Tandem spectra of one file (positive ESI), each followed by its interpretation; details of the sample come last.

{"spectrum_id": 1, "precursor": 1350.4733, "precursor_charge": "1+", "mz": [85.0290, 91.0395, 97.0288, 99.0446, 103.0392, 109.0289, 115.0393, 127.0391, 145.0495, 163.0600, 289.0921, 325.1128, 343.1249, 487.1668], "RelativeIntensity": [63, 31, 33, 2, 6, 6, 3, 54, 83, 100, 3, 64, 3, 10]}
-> By mass alone: 127.0391 C6H7O3+, 109.0289 C6H5O2+, 103.0392 C4H7O3+, 97.0288 C5H5O2+, 91.0395 C3H7O3+, 85.0290 C4H5O2+. Retention time: 39 s.

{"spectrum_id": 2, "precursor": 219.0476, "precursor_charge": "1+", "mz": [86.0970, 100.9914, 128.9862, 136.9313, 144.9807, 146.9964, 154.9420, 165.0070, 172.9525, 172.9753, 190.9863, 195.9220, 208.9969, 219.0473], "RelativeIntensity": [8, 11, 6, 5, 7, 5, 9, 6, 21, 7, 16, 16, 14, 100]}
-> Likely inorganic or metal-containing ion. This scan alone may not settle the call. Retention time: 41 s.

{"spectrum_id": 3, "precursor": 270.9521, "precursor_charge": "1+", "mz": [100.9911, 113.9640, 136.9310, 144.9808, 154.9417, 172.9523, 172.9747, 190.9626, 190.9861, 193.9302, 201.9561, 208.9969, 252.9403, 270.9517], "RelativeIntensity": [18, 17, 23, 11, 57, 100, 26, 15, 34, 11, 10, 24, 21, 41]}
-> Likely inorganic or metal-containing ion. Retention time: 44 s.

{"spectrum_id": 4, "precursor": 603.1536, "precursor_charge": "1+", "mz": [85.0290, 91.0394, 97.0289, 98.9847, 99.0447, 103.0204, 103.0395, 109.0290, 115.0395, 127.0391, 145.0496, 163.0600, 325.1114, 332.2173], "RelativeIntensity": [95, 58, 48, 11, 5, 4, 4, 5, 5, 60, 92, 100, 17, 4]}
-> By mass alone: 145.0496 C6H9O4+, 127.0391 C6H7O3+, 109.0290 C6H5O2+, 97.0289 C5H5O2+, 91.0394 C3H7O3+, 85.0290 C4H5O2+. Retention time: 45 s.

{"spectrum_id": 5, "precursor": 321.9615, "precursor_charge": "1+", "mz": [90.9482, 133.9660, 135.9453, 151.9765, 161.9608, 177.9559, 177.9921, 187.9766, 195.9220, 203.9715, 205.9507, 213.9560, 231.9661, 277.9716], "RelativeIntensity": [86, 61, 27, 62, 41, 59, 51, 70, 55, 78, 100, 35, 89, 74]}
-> Likely inorganic or metal-containing ion. Retention time: 45 s.

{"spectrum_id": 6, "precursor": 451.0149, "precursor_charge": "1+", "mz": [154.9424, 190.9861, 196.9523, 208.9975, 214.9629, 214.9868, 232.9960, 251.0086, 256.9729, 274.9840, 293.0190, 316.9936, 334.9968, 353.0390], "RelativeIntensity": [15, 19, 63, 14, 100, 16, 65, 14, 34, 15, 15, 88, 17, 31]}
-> Mass differences fit H3PO4 to 353.0390, C6H8O6 to 274.9840. Retention time: 46 s.

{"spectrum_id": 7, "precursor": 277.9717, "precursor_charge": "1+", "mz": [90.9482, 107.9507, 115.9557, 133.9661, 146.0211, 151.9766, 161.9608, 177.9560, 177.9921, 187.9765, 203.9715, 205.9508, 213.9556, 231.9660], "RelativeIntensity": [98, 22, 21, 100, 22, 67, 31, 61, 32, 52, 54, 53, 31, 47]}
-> Likely inorganic or metal-containing ion. Retention time: 48 s.

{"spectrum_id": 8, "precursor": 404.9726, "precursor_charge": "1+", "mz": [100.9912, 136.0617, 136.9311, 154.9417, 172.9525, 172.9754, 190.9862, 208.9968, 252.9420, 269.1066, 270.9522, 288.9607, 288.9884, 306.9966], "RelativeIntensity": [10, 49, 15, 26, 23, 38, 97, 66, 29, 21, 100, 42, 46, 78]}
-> Likely inorganic or metal-containing ion. Retention time: 48 s.

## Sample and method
Source: Stachytarpheta cayennensis
MS platform: Q Exactive
Extract: methanol-water (4:1)
Latitude and longitude as deposited: 21.63 N, 158.04 W
Material: plant
Method: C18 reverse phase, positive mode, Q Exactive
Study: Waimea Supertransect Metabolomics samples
